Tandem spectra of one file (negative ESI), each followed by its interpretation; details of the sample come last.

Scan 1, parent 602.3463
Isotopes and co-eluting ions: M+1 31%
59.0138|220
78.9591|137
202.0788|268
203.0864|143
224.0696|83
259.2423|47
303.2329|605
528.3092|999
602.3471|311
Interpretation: Main product ions: 528.3092 C27H47NO7P-, 303.2329 C20H31O2-. Tentative composition C30H53NO9P-. Class: Glycerophospholipids. (p = 0.82). RT = 3.8 min Energy setting: 33.

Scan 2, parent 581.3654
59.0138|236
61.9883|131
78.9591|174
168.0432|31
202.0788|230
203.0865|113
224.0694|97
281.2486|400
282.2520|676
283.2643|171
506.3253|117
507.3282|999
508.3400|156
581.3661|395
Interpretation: Composition C28H55NO9P-; not identified further. Class: Glycerophospholipids. The selected precursor is its M+1 isotope peak. (p = 0.90). RT = 3.9 min Energy setting: 33.

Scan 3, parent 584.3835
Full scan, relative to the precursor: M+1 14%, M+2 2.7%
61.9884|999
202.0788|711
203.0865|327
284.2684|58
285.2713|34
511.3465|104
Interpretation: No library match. Candidate ion formulas, none certain: C30H55N3O6P- 0.57. RT = 3.9 min Energy setting: 33.

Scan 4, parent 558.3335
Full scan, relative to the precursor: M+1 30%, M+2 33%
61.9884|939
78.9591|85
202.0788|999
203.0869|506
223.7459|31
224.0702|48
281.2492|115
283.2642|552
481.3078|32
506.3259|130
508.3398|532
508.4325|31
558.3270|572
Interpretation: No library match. Candidate ion formulas, none certain: C25H54NO8P2- 0.46; C26H54ClNO7P- 0.20. RT = 3.9 min Energy setting: 33.

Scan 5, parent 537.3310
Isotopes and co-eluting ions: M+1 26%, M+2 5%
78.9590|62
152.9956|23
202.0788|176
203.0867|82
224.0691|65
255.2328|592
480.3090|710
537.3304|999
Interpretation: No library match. Candidate ion formulas, none certain: C25H50N2O8P- 0.34. RT = 3.9 min Energy setting: 33.

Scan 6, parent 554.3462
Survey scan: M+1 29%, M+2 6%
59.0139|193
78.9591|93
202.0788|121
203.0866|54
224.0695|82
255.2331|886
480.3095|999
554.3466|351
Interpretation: Fragments: 480.3095 C23H47NO7P-, 255.2331 C16H31O2-, 224.0695 C7H15NO5P-, 78.9591 O3P-, 59.0139 C2H3O2-. Likely the lipid LPC 16:0 (C24H50NO7P, [M+CH3COO]-). (p = 0.77). RT = 3.9 min Energy setting: 33.

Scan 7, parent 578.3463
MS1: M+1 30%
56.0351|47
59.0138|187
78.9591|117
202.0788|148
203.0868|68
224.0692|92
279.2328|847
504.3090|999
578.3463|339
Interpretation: Assigned ions: 504.3090 C25H47NO7P-, 279.2328 C18H31O2-, 224.0692 C7H15NO5P-, 78.9591 O3P-, 59.0138 C2H3O2-. Likely the lipid LPC 18:2 (C26H50NO7P, [M+CH3COO]-). (p = 0.86). RT = 3.9 min Energy setting: 33.

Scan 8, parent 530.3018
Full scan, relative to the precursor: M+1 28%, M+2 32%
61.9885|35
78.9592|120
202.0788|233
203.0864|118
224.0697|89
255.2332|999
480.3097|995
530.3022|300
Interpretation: Likely the lipid LPC 16:0 (C24H50NO7P, [M+Cl]-). (p = 0.83). RT = 3.9 min Energy setting: 33.

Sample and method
Acquired on: Thermo Orbitrap Exploris 120
Run type: pooled QC
This injection: chromatography: HILIC; ACQUITY UPLC BEH Amide (150 x 2.1 mm, 1.7 μm); material: Colon
Title: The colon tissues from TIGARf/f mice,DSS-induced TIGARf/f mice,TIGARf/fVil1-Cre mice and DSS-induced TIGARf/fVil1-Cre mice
